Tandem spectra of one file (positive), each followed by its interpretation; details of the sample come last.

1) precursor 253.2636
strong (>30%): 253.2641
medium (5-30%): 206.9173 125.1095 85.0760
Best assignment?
Tentative composition C16H33N2+. A better scan would help confirm this. Eluted at 18.9 min. Energy setting: 50.

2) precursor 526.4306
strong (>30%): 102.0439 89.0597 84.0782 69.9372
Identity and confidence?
Tentative composition C27H60NO8+. A better scan would help confirm this. Eluted at 18.9 min. Energy setting: 50.

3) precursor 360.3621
strong (>30%): 360.3608 [C25H46N+ (precursor)] 91.0544 [C7H7+] 58.9451 58.0650 [C3H8N+] 51.9880
Which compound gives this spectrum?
[M]+ of C25H46N; a weak lead is Cetalkonium, CCCCCCCCCCCCCCCC[N+](C)(C)Cc1ccccc1 or something close to it. Class: Benzene and substituted derivatives. The spectrum may be mixed. Eluted at 18.9 min. Energy setting: 50.
Chance of each structure for C25H46N [M]+: Cetalkonium, CCCCCCCCCCCCCCCC[N+](C)(C)Cc1ccccc1 60%; benzyl-dimethyl-(2-methylpentadecyl)azanium, CCCCCCCCCCCCCC(C)C[N+](C)(C)Cc1ccccc1 4%; other 36%

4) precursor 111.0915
strong (>30%): 111.0916 [C6H11N2+ (precursor)]
medium (5-30%): 70.0651 [C4H8N+]
weak (<5%): 43.0542 [C3H7+]
Identity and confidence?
The ion is C6H11N2+. A better scan would help confirm this. Eluted at 18.9 min. Energy setting: 50.

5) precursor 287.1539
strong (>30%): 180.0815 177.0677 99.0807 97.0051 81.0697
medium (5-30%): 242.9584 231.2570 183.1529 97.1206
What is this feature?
Fragments with one fitting formula: 99.0807 C6H11O+, 81.0697 C6H9+. The spectrum may be mixed. Eluted at 18.9 min. Energy setting: 50.

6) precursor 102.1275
strong (>30%): 102.1276 [C6H16N+ (precursor)]
medium (5-30%): 74.0962 [C4H12N+] 58.0650 [C3H8N+]
weak (<5%): 51.0090 49.0601 46.0651 [C2H8N+]
What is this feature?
Likely Triethylamine, CCN(CC)CC (C6H15N, [M+H]+). Class: Organonitrogen compounds. Eluted at 18.9 min. Energy setting: 50.
Chance of each structure for C6H15N [M+H]+: Triethylamine, CCN(CC)CC 70%; other 30%

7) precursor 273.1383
strong (>30%): 180.0811 [C13H10N+] 167.0725 [C12H9N+•]
medium (5-30%): 57.9492
Annotation?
The ion is C19H17N2+. A better scan would help confirm this. Eluted at 18.9 min. Energy setting: 50.
Chance of each structure for C19H16N2 [M+H]+: N,N'-diphenylbenzenecarboximidamide, c1ccc(N=C(Nc2ccccc2)c2ccccc2)cc1 22%; N-(benzhydrylideneamino)aniline, c1ccc(NN=C(c2ccccc2)c2ccccc2)cc1 4%; 1,3-diphenyl-2H-benzimidazole, c1ccc(N2CN(c3ccccc3)c3ccccc32)cc1 4%; other 70%

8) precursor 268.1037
strong (>30%): 136.0615 [C5H6N5+]
medium (5-30%): 262.7439 214.8929 51.9574
What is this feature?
Tentative composition C10H14N5O4+. Eluted at 18.9 min. Energy setting: 50.
Chance of each structure for C10H13N5O4 [M+H]+: 2-(hydroxymethyl)-5-(2-imino-1H-purin-9-yl)oxolane-3,4-diol, N=c1nc2c(c[nH]1)ncn2C1OC(CO)C(O)C1O 15%; Adenosine, Nc1ncnc2c1ncn2C1OC(CO)C(O)C1O 4%; 2-(6-aminopurin-9-yl)oxane-3,4,5-triol, Nc1ncnc2c1ncn2C1OCC(O)C(O)C1O 3%; other 78%

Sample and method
Organism or sample type: Homo sapiens (uninfected)
MS platform: Thermo Orbitrap Exploris 240
Time: 12 h
Health: uninfected
Material: red blood cells
Dose: 41 µM
This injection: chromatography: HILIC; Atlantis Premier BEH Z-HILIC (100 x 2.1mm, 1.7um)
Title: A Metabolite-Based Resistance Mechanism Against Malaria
